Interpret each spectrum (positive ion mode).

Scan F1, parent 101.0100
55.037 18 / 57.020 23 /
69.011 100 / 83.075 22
Reads as inorganic or metal-containing ion. A better scan would help confirm this. tR 93 s.

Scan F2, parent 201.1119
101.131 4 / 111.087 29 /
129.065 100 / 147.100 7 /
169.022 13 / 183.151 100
Best ion formula, uncertain: C10H17O4+. A better scan would help confirm this. Some main peaks are unassigned, so the spectrum may be mixed. tR 82 s.

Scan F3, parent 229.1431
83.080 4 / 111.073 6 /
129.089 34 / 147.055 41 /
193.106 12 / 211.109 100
Best ion formula, uncertain: C12H21O4+. A better scan would help confirm this. Some main peaks are unassigned, so the spectrum may be mixed. tR 88 s.

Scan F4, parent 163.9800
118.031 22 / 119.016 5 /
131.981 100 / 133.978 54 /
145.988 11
Reads as inorganic or metal-containing ion. A better scan would help confirm this. tR 85 s.

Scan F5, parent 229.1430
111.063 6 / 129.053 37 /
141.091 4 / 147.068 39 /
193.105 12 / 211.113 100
Composition C12H21O4+; not identified further. A better scan would help confirm this. Some main peaks are unassigned, so the spectrum may be mixed. tR 83 s.

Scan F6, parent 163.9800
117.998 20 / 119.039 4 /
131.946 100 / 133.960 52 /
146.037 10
Probably not a sample metabolite as such: iron adduct ion, FeC6H6NO+. A better scan would help confirm this. tR 83 s.

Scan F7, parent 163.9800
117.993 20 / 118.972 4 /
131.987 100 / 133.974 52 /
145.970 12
Reads as inorganic or metal-containing ion. A better scan would help confirm this. tR 88 s.

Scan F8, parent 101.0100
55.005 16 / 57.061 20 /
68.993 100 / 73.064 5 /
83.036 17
Reads as inorganic or metal-containing ion. A better scan would help confirm this. tR 94 s.

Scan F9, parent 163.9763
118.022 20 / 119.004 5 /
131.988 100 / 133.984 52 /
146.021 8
Reads as inorganic or metal-containing ion. A better scan would help confirm this. tR 82 s.

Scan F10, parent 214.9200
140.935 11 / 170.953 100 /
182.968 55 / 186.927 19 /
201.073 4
Reads as inorganic or metal-containing ion. A better scan would help confirm this. tR 97 s.

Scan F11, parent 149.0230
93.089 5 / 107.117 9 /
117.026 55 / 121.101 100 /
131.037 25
Best ion formula, uncertain: C8H5O3+. A better scan would help confirm this. Some main peaks are unassigned, so the spectrum may be mixed. tR 90 s.

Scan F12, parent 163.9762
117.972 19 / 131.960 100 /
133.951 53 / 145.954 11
Reads as inorganic or metal-containing ion. A better scan would help confirm this. tR 91 s.

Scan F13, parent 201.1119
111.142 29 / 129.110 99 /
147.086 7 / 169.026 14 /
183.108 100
Best ion formula, uncertain: C10H17O4+. A better scan would help confirm this. Some main peaks are unassigned, so the spectrum may be mixed. tR 81 s.

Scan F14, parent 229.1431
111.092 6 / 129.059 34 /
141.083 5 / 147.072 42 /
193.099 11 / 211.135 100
C12H21O4+; most likely C12H20O4 as [M+H]+. No structure assigned. A better scan would help confirm this. tR 81 s.
Annotated peaks: 211.135 = C12H19O3+ (loss of H2O)

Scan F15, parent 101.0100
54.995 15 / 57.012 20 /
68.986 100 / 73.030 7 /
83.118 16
Reads as inorganic or metal-containing ion. A better scan would help confirm this. tR 96 s.

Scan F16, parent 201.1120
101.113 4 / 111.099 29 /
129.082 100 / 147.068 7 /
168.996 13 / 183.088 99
Best ion formula, uncertain: C10H17O4+. A better scan would help confirm this. Some main peaks are unassigned, so the spectrum may be mixed. tR 80 s.

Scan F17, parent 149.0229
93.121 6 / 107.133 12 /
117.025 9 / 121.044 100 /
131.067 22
Best ion formula, uncertain: C8H5O3+. A better scan would help confirm this. Some main peaks are unassigned, so the spectrum may be mixed. tR 86 s.

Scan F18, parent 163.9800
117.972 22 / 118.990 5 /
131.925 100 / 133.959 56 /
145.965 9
Reads as inorganic or metal-containing ion. tR 87 s.

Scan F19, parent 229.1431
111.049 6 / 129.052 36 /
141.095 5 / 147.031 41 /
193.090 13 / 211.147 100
Best ion formula, uncertain: C12H21O4+. A better scan would help confirm this. Some main peaks are unassigned, so the spectrum may be mixed. tR 84 s.

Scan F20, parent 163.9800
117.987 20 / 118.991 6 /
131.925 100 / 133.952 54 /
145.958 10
Reads as inorganic or metal-containing ion. A better scan would help confirm this. tR 89 s.

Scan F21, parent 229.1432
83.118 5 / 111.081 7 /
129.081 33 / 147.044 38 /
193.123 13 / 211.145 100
Composition C12H21O4+; not identified further. A better scan would help confirm this. Some main peaks are unassigned, so the spectrum may be mixed. tR 87 s.

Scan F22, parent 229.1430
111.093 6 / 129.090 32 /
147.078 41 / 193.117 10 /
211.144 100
C12H21O4+; most likely C12H20O4 as [M+H]+. No structure assigned. Some main peaks are unassigned, so the spectrum may be mixed. tR 85 s.

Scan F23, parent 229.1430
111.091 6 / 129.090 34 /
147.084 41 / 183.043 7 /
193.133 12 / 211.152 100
Best ion formula, uncertain: C12H21O4+. A better scan would help confirm this. Some main peaks are unassigned, so the spectrum may be mixed. tR 90 s.

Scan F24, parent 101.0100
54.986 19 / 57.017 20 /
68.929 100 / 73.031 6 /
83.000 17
Reads as inorganic or metal-containing ion. A better scan would help confirm this. tR 95 s.

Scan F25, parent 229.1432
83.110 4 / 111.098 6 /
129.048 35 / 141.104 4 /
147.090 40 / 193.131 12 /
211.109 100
Best ion formula, uncertain: C12H21O4+. A better scan would help confirm this. Some main peaks are unassigned, so the spectrum may be mixed. tR 82 s.

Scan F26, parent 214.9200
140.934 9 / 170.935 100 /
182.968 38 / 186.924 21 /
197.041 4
Reads as inorganic or metal-containing ion. tR 98 s.

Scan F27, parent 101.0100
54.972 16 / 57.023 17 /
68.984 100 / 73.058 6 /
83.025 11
Reads as inorganic or metal-containing ion. tR 95 s.

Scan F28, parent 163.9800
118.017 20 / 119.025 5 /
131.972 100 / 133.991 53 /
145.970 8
Reads as inorganic or metal-containing ion. A better scan would help confirm this. tR 84 s.

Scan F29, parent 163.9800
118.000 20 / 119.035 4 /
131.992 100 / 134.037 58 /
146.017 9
Reads as inorganic or metal-containing ion. A better scan would help confirm this. tR 80 s.

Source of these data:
Species: Homo sapiens
MS platform: LTQ Orbitrap Velos (Thermo Scientific)
Sample: material: maternal plasma
Study: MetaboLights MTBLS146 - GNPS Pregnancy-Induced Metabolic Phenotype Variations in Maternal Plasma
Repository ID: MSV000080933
